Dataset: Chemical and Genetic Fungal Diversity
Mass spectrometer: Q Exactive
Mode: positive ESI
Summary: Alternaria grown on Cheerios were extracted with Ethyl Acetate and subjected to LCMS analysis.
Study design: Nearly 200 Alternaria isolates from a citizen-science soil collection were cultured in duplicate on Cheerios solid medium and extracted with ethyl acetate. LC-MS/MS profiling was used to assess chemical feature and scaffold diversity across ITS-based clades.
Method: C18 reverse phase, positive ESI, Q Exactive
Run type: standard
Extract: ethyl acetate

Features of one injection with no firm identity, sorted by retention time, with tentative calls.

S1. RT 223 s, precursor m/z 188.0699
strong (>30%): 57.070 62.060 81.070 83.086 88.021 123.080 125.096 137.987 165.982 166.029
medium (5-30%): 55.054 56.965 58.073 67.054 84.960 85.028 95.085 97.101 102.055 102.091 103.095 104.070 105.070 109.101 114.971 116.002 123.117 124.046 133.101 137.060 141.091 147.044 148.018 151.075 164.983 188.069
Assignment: Small ions: 151.075 C9H11O2+, 125.096 C8H13O+, 123.080 C8H11O+, 109.101 C8H13+, 105.070 C8H9+, 95.085 C7H11+, 85.028 C4H5O2+, 81.070 C6H9+, 67.054 C5H7+, 62.060 C2H8NO+, 57.070 C4H9+, 55.054 C4H7+.

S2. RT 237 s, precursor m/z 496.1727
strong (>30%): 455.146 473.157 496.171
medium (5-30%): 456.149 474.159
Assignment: Ion formula probably C25H31KNO7+. This ion alone may not settle the call.

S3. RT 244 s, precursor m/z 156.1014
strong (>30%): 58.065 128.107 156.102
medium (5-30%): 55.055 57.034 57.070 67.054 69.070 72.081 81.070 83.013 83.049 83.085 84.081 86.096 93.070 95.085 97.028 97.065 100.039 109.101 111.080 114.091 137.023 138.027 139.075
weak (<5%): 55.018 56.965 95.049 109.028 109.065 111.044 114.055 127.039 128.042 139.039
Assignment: [M+H]+ of C8H13NO2; a weak lead is Bemegride, CCC1(C)CC(=O)NC(=O)C1 or something close to it. Confidence 0.54.
Ranked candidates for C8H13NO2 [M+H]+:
  Bemegride, CCC1(C)CC(=O)NC(=O)C1: 0.34
  3,3-diethylpyrrolidine-2,5-dione, CCC1(CC)CC(=O)NC1=O: 0.05
  none of these: 0.61
Peaks:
  55.018: C3H3O+
  55.055: C4H7+
  57.034: C3H5O+ loss of C5H9NO
  57.070: C4H9+ loss of C4H5NO2
  58.065: C3H8N+ loss of C5H6O2
  67.054: C5H7+ loss of C3H7NO2
  69.070: C5H9+ loss of C3H5NO2
  72.081: C4H10N+ loss of C4H4O2
  81.070: C6H9+ loss of C2H5NO2
  83.013: C4H3O2+ loss of C4H11N
  83.049: C5H7O+ loss of C3H7NO
  83.085: C6H11+ loss of C2H3NO2
  84.081: C5H10N+ loss of C3H4O2
  86.096: C5H12N+ loss of C3H2O2
  93.070: C7H9+ loss of CH5NO2
  95.049: C6H7O+ loss of C2H7NO
  95.085: C7H11+ loss of CH3NO2
  97.028: C5H5O2+ loss of C3H9N
  97.065: C6H9O+ loss of C2H5NO
  100.039: C4H6NO2+ loss of C4H8
  109.065: C7H9O+ loss of CH5NO
  111.044: C6H7O2+ loss of C2H7N
  111.080: C7H11O+ loss of CH3NO
  114.055: C5H8NO2+ loss of C3H6
  114.091: C6H12NO+ loss of C2H2O
  128.107: C7H14NO+ loss of CO
  139.075: C8H11O2+ loss of NH3
  156.102: precursor

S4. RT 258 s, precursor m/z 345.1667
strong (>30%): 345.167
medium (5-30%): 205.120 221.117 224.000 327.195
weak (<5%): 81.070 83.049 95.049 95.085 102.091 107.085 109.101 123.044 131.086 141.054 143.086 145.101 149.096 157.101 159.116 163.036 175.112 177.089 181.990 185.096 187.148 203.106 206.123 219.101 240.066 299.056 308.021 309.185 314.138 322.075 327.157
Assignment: Ion formula probably C18H26NaO5+. This ion alone may not settle the call. Confidence 0.74.
Peaks:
  81.070: C6H9+
  83.049: C5H7O+
  95.049: C6H7O+
  95.085: C7H11+
  107.085: C8H11+
  109.101: C8H13+
  123.044: C7H7O2+
  131.086: C10H11+
  141.054: C7H9O3+
  143.086: C11H11+
  145.101: C11H13+
  149.096: C10H13O+
  157.101: C12H13+
  159.116: C12H15+
  163.036: C7H8NaO3+
  175.112: C12H15O+
  177.089: C9H14NaO2+
  185.096: C13H13O+
  187.148: C14H19+
  203.106: C13H15O2+
  205.120: C11H18NaO2+
  219.101: C13H15O3+
  221.117: C13H17O3+
  327.157: C18H24NaO4+ loss of H2O
  345.167: precursor

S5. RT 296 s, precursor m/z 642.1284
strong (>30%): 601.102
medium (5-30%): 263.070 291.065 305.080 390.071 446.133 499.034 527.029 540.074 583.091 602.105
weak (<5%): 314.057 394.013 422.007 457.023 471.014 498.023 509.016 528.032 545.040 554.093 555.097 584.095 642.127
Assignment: No annotation.

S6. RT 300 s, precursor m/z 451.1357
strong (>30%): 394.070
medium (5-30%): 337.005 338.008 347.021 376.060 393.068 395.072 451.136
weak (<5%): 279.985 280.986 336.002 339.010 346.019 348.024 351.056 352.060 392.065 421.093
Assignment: Ion formula probably C23H24NaO8+. This ion alone may not settle the call. Some main peaks are unassigned, so the spectrum may be mixed.

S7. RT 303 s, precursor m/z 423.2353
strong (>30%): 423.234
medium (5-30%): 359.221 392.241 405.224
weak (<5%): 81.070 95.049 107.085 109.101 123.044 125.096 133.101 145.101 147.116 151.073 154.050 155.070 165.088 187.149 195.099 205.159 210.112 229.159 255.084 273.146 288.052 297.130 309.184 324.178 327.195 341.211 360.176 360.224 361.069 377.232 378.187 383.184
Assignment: Ion formula probably C21H36NaO7+. This spectrum alone may not be enough to confirm it. Confidence 0.71.
Peaks:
  81.070: C6H9+
  95.049: C6H7O+
  107.085: C8H11+
  109.101: C8H13+
  123.044: C7H7O2+
  125.096: C8H13O+
  133.101: C10H13+
  145.101: C11H13+
  147.116: C11H15+
  151.073: C7H12NaO2+
  155.070: C8H11O3+
  165.088: C8H14NaO2+
  187.149: C14H19+
  195.099: C9H16NaO3+
  205.159: C14H21O+
  229.159: C16H21O+
  255.084: C10H16NaO6+
  273.146: C15H22NaO3+
  297.130: C13H22NaO6+
  327.195: C21H27O3+ loss of H9NaO4
  405.224: C21H34NaO6+ loss of H2O
  423.234: precursor

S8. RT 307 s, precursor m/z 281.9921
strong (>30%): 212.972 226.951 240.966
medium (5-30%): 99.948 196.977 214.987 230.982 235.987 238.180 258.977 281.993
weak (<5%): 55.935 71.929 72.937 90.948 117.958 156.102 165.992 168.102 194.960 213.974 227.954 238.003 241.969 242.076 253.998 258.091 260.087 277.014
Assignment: Reads as inorganic or metal-containing ion. Confidence 0.80.

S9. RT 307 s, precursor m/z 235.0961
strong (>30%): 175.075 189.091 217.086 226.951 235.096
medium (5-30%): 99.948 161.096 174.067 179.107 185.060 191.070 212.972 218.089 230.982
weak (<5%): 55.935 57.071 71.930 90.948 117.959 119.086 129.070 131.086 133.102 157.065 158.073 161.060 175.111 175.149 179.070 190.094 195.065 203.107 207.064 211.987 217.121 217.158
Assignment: Likely formula C13H14O4 ([M+H]+, ion C13H15O4+). Confidence 0.81.
Peaks:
  57.071: C4H9+
  161.096: C11H13O+ loss of C2H2O3
  174.067: C11H10O2+•
  175.075: C11H11O2+ loss of C2H4O2
  179.107: C11H15O2+ loss of C2O2
  185.060: C12H9O2+ loss of CH6O2
  189.091: C12H13O2+ loss of CH2O2
  191.070: C11H11O3+ loss of C2H4O
  217.086: C13H13O3+ loss of H2O
  235.096: precursor

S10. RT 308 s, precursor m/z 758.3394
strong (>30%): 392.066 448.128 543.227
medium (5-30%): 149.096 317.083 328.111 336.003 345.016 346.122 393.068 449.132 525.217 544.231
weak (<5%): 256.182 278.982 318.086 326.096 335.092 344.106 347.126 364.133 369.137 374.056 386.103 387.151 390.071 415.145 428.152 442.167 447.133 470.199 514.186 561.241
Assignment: Small ions: 149.096 C10H13O+.

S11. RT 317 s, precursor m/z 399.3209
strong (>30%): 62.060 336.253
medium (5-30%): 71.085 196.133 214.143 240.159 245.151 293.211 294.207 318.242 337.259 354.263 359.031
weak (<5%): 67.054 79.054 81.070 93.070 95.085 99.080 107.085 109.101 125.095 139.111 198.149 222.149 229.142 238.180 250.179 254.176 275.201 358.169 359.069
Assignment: Small ions: 71.085 C5H11+, 62.060 C2H8NO+. Formula candidates: C22H43N2O4+ (score 0.36, explains 66%).

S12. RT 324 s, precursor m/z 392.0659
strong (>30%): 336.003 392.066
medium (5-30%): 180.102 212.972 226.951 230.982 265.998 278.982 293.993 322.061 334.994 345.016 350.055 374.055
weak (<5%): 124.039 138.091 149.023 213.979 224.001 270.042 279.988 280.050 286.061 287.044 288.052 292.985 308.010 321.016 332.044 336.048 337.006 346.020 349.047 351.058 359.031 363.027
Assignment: Precursor loses H2O to 374.055, C2H2O to 350.055, C4H8 to 336.003. Formula candidates: C14H20NO8P2+ (score 0.76, explains 93%); C15H20ClNO7P+ (score 0.16, explains 93%). The first would be C14H19NO8P2 as [M+H]+. Under C14H20NO8P2+: peaks explained: 374.055 C14H18NO7P2+, 350.055 C12H18NO7P2+, 336.003 C10H12NO8P2+, 332.044 C12H16NO6P2+, 322.061 C11H18NO6P2+, 293.993 C8H10NO7P2+, 287.044 C8H17O7P2+, 280.050 C9H16NO5P2+, 278.982 C8H9O7P2+, 265.998 C7H10NO6P2+, 230.982 C4H9O7P2+, 226.951 C4H5O7P2+, 212.972 C4H7O6P2+, 180.102 C10H14NO2+, 149.023 C8H5O3+, 138.091 C8H12NO+, 124.039 C6H6NO2+.

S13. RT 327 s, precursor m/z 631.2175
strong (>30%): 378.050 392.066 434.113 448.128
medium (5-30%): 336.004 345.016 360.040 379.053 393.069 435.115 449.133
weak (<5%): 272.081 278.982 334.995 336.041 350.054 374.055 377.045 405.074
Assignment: No confident match or formula.

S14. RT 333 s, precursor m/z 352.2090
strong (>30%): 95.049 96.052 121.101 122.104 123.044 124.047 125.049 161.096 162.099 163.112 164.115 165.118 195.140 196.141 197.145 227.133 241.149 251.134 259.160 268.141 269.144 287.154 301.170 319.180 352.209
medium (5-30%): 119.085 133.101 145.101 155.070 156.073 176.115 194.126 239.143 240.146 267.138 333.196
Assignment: Small ions: 155.070 C8H11O3+, 145.101 C11H13+, 133.101 C10H13+, 123.044 C7H7O2+, 121.101 C9H13+, 119.085 C9H11+, 95.049 C6H7O+.

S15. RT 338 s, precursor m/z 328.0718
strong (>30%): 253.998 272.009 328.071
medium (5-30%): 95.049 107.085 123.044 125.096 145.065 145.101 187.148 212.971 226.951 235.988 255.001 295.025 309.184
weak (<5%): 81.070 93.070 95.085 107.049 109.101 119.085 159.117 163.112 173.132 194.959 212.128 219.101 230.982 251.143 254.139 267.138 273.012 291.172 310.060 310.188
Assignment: Reads as iron adduct ion (FeC12H20N2O5+). Confidence 0.50.

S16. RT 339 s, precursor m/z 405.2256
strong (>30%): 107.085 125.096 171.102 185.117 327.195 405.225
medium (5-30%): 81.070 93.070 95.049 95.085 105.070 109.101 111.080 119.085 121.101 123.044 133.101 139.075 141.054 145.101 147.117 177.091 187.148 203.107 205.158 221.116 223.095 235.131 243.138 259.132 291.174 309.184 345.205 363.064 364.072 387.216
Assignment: Ion formula probably C23H33O6+. Confidence 0.78.
Peaks:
  81.070: C6H9+
  93.070: C7H9+
  95.049: C6H7O+
  95.085: C7H11+
  105.070: C8H9+
  107.085: C8H11+
  109.101: C8H13+
  111.080: C7H11O+
  119.085: C9H11+
  121.101: C9H13+
  123.044: C7H7O2+
  125.096: C8H13O+
  133.101: C10H13+
  139.075: C8H11O2+
  141.054: C7H9O3+
  145.101: C11H13+
  147.117: C11H15+
  171.102: C9H15O3+
  177.091: C11H13O2+
  185.117: C10H17O3+
  187.148: C14H19+
  203.107: C13H15O2+
  205.158: C14H21O+
  221.116: C13H17O3+
  243.138: C16H19O2+
  259.132: C16H19O3+
  291.174: C21H23O+
  309.184: C21H25O2+ loss of C2H8O4
  327.195: C21H27O3+ loss of C2H6O3
  345.205: C21H29O4+ loss of C2H4O2
  387.216: C23H31O5+ loss of H2O
  405.225: precursor
